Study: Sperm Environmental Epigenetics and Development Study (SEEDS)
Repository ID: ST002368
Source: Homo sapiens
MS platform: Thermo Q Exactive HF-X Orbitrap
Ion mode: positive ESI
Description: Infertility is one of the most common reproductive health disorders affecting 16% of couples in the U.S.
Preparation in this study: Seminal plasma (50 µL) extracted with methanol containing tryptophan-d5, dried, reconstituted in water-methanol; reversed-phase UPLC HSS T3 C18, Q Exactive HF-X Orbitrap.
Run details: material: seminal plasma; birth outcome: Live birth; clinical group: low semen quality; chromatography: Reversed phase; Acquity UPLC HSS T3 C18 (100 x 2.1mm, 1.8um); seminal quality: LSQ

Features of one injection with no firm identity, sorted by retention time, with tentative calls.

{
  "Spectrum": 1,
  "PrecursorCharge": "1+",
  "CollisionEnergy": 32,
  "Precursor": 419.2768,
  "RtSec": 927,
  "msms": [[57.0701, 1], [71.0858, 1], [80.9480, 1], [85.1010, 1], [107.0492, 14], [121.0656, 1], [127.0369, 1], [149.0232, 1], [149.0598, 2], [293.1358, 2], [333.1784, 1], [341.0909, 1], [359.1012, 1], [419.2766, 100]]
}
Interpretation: Fragments with one fitting formula: 107.0492 C7H7O+, 71.0858 C5H11+, 57.0701 C4H9+. Ranked ion formulas (unconfirmed): C23H40NaO5+ (score 0.24, explains 74%). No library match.

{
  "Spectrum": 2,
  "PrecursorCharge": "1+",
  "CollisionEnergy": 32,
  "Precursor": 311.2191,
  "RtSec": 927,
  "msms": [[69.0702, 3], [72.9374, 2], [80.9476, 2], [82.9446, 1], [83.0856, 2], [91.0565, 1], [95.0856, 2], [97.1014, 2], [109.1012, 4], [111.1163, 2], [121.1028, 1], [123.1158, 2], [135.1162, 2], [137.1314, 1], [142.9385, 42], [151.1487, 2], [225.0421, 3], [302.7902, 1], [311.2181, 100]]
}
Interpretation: Best ion formula, uncertain: C16H32NaO4+. A better scan would help confirm this. The spectrum may be mixed.

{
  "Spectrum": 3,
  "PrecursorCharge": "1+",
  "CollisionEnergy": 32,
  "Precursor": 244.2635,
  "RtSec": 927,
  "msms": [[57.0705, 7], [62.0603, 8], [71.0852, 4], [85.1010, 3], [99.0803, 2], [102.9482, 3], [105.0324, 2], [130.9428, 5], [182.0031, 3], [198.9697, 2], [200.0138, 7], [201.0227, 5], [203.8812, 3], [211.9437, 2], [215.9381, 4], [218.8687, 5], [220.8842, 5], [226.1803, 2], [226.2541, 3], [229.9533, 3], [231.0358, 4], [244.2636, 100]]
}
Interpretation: Likely formula C15H33NO ([M+H]+, ion C15H34NO+). The spectrum may be mixed.

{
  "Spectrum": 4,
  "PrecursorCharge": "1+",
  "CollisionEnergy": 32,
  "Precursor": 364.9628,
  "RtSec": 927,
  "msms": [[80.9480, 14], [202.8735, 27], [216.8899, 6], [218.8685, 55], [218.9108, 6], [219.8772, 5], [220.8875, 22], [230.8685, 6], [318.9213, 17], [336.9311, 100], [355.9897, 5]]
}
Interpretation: Reads as inorganic or metal-containing ion. Confidence 0.80.

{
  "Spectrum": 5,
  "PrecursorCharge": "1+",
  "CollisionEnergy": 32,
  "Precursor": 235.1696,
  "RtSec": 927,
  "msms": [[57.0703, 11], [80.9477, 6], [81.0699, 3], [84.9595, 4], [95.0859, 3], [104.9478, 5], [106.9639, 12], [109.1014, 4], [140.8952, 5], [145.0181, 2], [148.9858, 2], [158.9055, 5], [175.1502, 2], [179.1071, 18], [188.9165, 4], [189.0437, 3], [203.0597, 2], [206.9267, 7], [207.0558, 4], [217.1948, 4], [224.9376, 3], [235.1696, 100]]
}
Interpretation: The ion is C15H23O2+. The spectrum may be mixed.

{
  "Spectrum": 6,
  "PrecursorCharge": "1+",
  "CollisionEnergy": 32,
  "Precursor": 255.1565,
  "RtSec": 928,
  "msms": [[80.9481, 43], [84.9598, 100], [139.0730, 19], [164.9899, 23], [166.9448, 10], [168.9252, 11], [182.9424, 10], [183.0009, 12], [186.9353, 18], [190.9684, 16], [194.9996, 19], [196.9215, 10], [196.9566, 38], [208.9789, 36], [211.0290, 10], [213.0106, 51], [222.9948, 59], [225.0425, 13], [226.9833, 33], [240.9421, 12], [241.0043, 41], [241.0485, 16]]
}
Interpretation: No confident formula. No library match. The spectrum may be mixed.

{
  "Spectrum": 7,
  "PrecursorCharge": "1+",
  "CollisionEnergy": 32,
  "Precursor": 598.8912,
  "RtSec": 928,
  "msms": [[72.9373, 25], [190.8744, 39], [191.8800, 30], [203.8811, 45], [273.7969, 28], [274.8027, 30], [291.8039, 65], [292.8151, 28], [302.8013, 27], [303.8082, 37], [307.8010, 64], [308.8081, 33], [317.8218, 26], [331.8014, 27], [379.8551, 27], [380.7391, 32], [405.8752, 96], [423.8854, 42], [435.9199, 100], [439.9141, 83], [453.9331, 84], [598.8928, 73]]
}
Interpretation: Reads as inorganic or metal-containing ion. Confidence 0.80.

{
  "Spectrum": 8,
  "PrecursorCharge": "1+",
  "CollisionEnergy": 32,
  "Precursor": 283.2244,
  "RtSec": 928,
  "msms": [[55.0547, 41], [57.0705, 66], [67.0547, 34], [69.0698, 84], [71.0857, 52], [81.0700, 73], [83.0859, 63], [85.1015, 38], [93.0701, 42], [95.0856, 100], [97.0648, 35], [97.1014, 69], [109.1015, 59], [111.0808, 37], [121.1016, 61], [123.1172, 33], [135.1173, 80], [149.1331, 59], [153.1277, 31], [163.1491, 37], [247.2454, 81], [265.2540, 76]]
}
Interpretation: Fragments with one fitting formula: 85.1015 C6H13+, 83.0859 C6H11+, 81.0700 C6H9+, 71.0857 C5H11+, 69.0698 C5H9+, 67.0547 C5H7+, 57.0705 C4H9+, 55.0547 C4H7+. No confident formula. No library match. The spectrum may be mixed.

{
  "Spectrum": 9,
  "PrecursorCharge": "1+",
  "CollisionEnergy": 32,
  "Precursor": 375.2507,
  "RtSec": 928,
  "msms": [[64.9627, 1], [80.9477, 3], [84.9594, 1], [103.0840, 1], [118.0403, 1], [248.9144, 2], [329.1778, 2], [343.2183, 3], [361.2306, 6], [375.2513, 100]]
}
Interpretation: The ion is C21H36NaO4+. This ion alone may not settle the call.

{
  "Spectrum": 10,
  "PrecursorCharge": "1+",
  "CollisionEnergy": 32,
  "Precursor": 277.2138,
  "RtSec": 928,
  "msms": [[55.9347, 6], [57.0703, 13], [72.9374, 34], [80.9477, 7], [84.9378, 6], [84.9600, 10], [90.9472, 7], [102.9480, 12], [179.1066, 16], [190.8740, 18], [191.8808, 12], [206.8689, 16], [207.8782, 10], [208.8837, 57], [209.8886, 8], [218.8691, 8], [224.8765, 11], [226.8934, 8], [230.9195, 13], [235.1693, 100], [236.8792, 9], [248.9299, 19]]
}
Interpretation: Best ion formula, uncertain: C18H29O2+. The spectrum may be mixed.

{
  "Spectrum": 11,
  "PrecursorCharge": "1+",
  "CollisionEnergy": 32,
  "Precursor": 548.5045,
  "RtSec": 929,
  "msms": [[57.0700, 7, "C4H9+"], [71.0857, 4, "C5H11+"], [80.9478, 5], [85.1012, 5, "C6H13+"], [107.0493, 100, "C7H7O+"], [120.9670, 9], [130.0502, 4], [149.0598, 84, "C9H9O2+"], [149.0864, 5], [163.1119, 14, "C11H15O+"], [167.0701, 26, "C9H11O3+"], [167.9378, 3], [190.1216, 4], [205.1232, 4, "C13H17O2+"], [419.3521, 17, "C27H47O3+"], [461.2658, 6], [487.2185, 14], [505.2338, 35]]
}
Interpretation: Likely Irganox 1076, CCCCCCCCCCCCCCCCCCOC(=O)CCc1cc(C(C)(C)C)c(O)c(C(C)(C)C)c1 or a close isomer (C35H62O3, [M+NH4]+). Class: Fatty Acyls. Confidence 0.80.
Possible structures for C35H62O3 [M+NH4]+ (probability): 80% Irganox 1076, CCCCCCCCCCCCCCCCCCOC(=O)CCc1cc(C(C)(C)C)c(O)c(C(C)(C)C)c1; 20% something else

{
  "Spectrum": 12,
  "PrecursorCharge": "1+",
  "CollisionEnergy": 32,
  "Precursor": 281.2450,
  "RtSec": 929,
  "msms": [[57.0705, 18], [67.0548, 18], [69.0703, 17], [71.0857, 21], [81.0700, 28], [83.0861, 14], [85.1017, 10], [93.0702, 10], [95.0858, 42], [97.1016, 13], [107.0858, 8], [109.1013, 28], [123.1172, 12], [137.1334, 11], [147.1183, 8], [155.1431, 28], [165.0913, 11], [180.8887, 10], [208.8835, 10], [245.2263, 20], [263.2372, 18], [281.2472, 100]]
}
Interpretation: Fragments with one fitting formula: 85.1017 C6H13+, 81.0700 C6H9+, 71.0857 C5H11+, 69.0703 C5H9+, 67.0548 C5H7+, 57.0705 C4H9+. Ranked ion formulas (unconfirmed): C16H34NaO2+ (score 0.11, explains 73%). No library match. The spectrum may be mixed.

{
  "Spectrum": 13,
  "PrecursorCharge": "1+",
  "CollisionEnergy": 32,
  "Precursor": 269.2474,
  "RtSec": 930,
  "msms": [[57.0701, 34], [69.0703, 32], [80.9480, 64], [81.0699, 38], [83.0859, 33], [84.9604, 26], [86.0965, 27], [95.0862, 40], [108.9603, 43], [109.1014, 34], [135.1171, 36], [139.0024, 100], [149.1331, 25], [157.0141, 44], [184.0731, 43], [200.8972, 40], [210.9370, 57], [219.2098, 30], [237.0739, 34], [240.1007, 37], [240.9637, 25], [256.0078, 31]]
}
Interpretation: Fragments with one fitting formula: 109.1014 C8H13+, 95.0862 C7H11+, 83.0859 C6H11+, 81.0699 C6H9+, 69.0703 C5H9+, 57.0701 C4H9+. No confident formula. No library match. The spectrum may be mixed.

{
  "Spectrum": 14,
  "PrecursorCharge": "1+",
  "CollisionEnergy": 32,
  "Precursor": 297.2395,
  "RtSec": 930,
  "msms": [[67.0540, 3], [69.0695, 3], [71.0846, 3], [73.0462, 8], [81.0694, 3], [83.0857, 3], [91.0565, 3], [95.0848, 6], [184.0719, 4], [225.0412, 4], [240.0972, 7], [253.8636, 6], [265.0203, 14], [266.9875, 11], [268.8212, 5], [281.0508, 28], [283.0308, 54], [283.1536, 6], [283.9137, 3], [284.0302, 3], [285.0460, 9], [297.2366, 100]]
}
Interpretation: Reads as siloxane background ion. A better scan would help confirm this. Confidence 0.93. The spectrum may be mixed.

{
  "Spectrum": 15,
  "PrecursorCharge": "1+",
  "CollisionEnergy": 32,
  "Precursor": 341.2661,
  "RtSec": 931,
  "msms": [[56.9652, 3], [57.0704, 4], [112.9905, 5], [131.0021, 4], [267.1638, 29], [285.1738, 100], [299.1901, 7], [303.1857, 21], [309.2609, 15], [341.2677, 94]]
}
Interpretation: Best ion formula, uncertain: C18H38NaO4+. May be an in-source fragment. Some main peaks are unassigned, so the spectrum may be mixed.
